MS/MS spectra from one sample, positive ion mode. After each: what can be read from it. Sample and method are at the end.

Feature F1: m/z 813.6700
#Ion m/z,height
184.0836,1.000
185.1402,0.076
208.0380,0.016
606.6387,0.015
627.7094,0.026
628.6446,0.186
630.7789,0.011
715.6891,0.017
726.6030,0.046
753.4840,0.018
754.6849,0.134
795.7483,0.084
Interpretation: Tentatively the lipid SM 42:3;O2 (C47H91N2O6P, [M+H]+). What was isolated is the M+2 isotope of that ion. Confidence 0.63. tR 59.7 min.

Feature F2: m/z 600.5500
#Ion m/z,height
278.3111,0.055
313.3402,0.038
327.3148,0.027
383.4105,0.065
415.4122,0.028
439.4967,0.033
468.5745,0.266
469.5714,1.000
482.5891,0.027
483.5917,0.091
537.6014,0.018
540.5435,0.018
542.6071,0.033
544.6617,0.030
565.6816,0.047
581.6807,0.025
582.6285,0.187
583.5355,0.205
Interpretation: Likely inorganic or metal-containing ion. Confidence 0.65. tR 62.0 min.

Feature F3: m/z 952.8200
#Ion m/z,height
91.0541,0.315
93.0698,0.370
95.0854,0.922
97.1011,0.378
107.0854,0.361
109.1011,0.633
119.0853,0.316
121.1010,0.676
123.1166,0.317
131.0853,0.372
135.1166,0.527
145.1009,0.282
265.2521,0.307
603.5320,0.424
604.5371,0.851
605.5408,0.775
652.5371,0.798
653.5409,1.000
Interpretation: Composition C61H108NO6+; not identified further. What was isolated is the M+2 isotope of that ion. Confidence 0.95. tR 70.1 min.

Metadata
Organism or sample type: Homo sapiens
Mass spectrometer: LTQ Orbitrap Velos
Time: 0 h
Material: primary lung fibroblasts
Treatment: mock infection (control)
Method: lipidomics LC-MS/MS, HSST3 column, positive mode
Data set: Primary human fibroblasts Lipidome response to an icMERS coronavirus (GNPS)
